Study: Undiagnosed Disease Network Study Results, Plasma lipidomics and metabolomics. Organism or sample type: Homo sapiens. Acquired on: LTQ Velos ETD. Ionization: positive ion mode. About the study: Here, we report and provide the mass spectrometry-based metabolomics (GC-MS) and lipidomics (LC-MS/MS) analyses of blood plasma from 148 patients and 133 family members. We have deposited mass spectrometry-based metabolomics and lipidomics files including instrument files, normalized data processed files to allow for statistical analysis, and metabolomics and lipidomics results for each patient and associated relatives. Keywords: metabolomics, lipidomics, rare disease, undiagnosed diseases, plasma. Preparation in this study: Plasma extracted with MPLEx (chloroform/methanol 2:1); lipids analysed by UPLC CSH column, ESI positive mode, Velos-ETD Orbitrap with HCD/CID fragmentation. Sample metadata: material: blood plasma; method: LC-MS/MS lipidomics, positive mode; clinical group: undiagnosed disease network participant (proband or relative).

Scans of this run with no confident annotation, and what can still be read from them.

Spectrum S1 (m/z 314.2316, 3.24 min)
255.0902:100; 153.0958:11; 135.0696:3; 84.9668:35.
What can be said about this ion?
Ion formula C17H32NO4+; adduct and structure open. This scan alone may not settle the call. Some main peaks are unassigned, so the spectrum may be mixed.

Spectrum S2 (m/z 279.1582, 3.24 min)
261.2196:8; 220.9699:17; 149.0230:100 C8H5O3+ (C8H18O lost); 137.1336:3; 123.1154:5; 109.1012:8 C8H13+ (C8H10O4 lost); 95.0855:6 C7H11+ (C9H12O4 lost).
Annotation?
C16H23O4+; most likely C16H22O4 as [M+H]+. No structure assigned. Likely class: Benzene and substituted derivatives. Estimated probability 0.93.
Possible structures for C16H22O4 [M+H]+ (probability): 0.30 Dibutyl phthalate, CCCCOC(=O)c1ccccc1C(=O)OCCCC; 0.11 Diisobutyl phthalate, CC(C)COC(=O)c1ccccc1C(=O)OCC(C)C; 0.08 MEHP, CCCCC(CC)COC(=O)c1ccccc1C(=O)O; 0.05 Octyl hydrogen phthalate, CCCCCCCCOC(=O)c1ccccc1C(=O)O; 0.46 other

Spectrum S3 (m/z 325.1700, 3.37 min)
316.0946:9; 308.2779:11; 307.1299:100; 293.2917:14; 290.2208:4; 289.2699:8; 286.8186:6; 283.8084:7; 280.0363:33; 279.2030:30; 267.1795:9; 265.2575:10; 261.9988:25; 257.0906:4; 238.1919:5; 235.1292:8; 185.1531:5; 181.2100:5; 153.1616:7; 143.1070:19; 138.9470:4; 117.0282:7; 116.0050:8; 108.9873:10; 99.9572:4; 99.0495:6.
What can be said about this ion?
Ion formula C20H22FN2O+; adduct and structure open. This scan alone may not settle the call. Some main peaks are unassigned, so the spectrum may be mixed.

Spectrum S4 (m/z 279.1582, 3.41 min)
279.1554:17 precursor; 252.9296:4; 243.2092:3; 220.9706:17; 196.9266:4; 158.9043:3; 149.0231:100 C8H5O3+ (C8H18O lost); 146.9821:3; 139.9373:3; 137.1322:5 C10H17+ (C6H6O4 lost); 135.1172:5 C10H15+ (C6H8O4 lost); 123.1175:7; 109.1009:7 C8H13+ (C8H10O4 lost); 95.0851:13 C7H11+ (C9H12O4 lost).
Best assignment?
C16H23O4+; most likely C16H22O4 as [M+H]+. No structure assigned. Likely class: Benzene and substituted derivatives. Estimated probability 0.92.
Possible structures for C16H22O4 [M+H]+ (probability): 0.30 Dibutyl phthalate, CCCCOC(=O)c1ccccc1C(=O)OCCCC; 0.11 Diisobutyl phthalate, CC(C)COC(=O)c1ccccc1C(=O)OCC(C)C; 0.08 MEHP, CCCCC(CC)COC(=O)c1ccccc1C(=O)O; 0.05 Octyl hydrogen phthalate, CCCCCCCCOC(=O)c1ccccc1C(=O)O; 0.46 other

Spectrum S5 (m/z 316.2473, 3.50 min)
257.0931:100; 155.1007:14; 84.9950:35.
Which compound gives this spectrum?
Ion formula C17H34NO4+; adduct and structure open. This scan alone may not settle the call. Some main peaks are unassigned, so the spectrum may be mixed.

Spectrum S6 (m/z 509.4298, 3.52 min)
491.3938:3; 478.3691:29; 357.3281:4; 356.2787:100 C20H38NO4+ (C10H19N lost); 154.0430:31; 123.0848:4.
Annotation?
Tentatively Bis(1,2,2,6,6-pentamethyl-4-piperidyl) sebacate, CN1C(C)(C)CC(OC(=O)CCCCCCCCC(=O)OC2CC(C)(C)N(C)C(C)(C)C2)CC1(C)C or a related isomer (C30H56N2O4, [M+H]+). This scan alone may not settle the call. Estimated probability 0.63.
Possible structures for C30H56N2O4 [M+H]+ (probability): 0.31 Bis(1,2,2,6,6-pentamethyl-4-piperidyl) sebacate, CN1C(C)(C)CC(OC(=O)CCCCCCCCC(=O)OC2CC(C)(C)N(C)C(C)(C)C2)CC1(C)C; 0.69 other

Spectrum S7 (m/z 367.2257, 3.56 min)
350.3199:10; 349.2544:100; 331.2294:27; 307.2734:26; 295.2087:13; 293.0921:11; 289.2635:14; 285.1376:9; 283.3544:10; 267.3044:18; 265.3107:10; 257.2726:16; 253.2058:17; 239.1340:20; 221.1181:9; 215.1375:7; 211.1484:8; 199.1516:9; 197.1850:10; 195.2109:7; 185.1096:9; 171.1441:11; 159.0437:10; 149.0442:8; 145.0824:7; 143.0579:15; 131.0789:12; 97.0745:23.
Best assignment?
Ion formula C24H31O3+; adduct and structure open. This scan alone may not settle the call. Some main peaks are unassigned, so the spectrum may be mixed.

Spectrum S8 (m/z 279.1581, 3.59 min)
279.1574:17 precursor; 261.2180:3; 220.9708:13; 220.8866:4; 211.0961:3; 205.0860:4 C12H13O3+ (C4H10O lost); 201.0459:4; 149.0231:100 C8H5O3+ (C8H18O lost); 123.1162:4 C9H15+ (C7H8O4 lost); 109.1010:7 C8H13+ (C8H10O4 lost); 95.0852:5 C7H11+ (C9H12O4 lost).
Best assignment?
C16H23O4+; most likely C16H22O4 as [M+H]+. No structure assigned. Likely class: Benzene and substituted derivatives. Estimated probability 0.86.
Possible structures for C16H22O4 [M+H]+ (probability): 0.30 Dibutyl phthalate, CCCCOC(=O)c1ccccc1C(=O)OCCCC; 0.08 Diisobutyl phthalate, CC(C)COC(=O)c1ccccc1C(=O)OCC(C)C; 0.05 MEHP, CCCCC(CC)COC(=O)c1ccccc1C(=O)O; 0.05 Octyl hydrogen phthalate, CCCCCCCCOC(=O)c1ccccc1C(=O)O; 0.52 other

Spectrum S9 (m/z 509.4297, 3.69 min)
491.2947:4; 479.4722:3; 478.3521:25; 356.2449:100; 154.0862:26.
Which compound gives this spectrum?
Ion formula probably C30H57N2O4+. This scan alone may not settle the call.

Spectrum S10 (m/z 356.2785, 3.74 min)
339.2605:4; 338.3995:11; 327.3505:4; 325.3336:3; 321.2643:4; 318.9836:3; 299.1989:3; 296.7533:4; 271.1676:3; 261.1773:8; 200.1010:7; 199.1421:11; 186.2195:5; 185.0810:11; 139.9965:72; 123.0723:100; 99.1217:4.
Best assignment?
Ion formula probably C20H38NO4+. This scan alone may not settle the call.

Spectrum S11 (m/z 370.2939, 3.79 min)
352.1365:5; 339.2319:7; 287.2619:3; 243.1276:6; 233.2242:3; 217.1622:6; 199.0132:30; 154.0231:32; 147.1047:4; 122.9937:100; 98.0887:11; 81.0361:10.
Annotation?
Ion formula probably C21H40NO4+. This scan alone may not settle the call.

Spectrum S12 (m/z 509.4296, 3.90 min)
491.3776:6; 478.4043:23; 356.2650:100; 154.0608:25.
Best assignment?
Ranked ion formulas (unconfirmed): C30H57N2O4+ (score 0.09, explains 36%). Fragments with one fitting formula: 154.0608 C6H8N3O2+.

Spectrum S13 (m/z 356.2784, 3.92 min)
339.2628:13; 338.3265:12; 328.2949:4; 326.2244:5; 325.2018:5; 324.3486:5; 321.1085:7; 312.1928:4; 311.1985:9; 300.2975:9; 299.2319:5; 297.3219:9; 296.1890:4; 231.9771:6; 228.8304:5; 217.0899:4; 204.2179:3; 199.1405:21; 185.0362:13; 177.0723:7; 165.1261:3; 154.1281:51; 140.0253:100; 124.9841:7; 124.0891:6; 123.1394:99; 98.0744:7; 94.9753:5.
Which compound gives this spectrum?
Ion formula probably C20H38NO4+. This scan alone may not settle the call.

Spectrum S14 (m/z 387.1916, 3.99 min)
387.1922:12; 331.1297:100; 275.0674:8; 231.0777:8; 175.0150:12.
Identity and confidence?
Ranked ion formulas (unconfirmed): C19H32O6P+ (score 0.35, explains 100%). Precursor loses C4H8 to 331.1297.

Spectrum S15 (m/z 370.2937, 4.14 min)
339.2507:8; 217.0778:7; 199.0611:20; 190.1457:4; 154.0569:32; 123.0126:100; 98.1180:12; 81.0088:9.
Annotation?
Ion formula probably C21H40NO4+. This scan alone may not settle the call. Some main peaks are unassigned, so the spectrum may be mixed.

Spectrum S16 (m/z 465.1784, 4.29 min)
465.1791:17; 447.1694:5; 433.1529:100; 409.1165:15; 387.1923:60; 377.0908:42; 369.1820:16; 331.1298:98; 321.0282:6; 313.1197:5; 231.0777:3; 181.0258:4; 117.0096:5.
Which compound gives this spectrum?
Ranked ion formulas (unconfirmed): C20H35O8P2+ (score 0.51, explains 100%). If right, neutral C20H34O8P2, [M+H]+. Assuming C20H35O8P2+: main product ions: 447.1694 C20H33O7P2+, 433.1529 C19H31O7P2+, 409.1165 C16H27O8P2+, 377.0908 C15H23O7P2+, 369.1820 C19H30O5P+, 321.0282 C11H15O7P2+, 313.1197 C15H22O5P+, 181.0258 C5H10O5P+. Precursor loses CH4O to 433.1529, C4H8 to 409.1165.

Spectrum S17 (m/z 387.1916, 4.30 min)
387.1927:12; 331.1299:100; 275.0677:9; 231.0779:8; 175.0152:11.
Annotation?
Ranked ion formulas (unconfirmed): C19H32O6P+ (score 0.38, explains 100%). Precursor loses C4H8 to 331.1299.

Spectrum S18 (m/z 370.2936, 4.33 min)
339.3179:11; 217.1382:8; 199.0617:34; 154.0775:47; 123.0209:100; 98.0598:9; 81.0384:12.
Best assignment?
Ion formula probably C21H40NO4+. This scan alone may not settle the call.

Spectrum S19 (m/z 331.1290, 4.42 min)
331.1299:100 precursor; 275.0677:18 C11H16O6P+ (C4H8 lost); 231.0778:20 C10H16O4P+ (C5H8O2 lost); 227.0466:5 C10H12O4P+ (C5H12O2 lost); 175.0152:59 C6H8O4P+ (C9H16O2 lost); 101.0594:5 C5H9O2+.
Annotation?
Ion formula probably C15H24O6P+. Estimated probability 0.50.
Possible structures for C15H23O6P [M+H]+ (probability): 0.15 CCCCOP(=O)(OCC1(CO)COC1)Oc1ccccc1 (in silico); 0.85 other
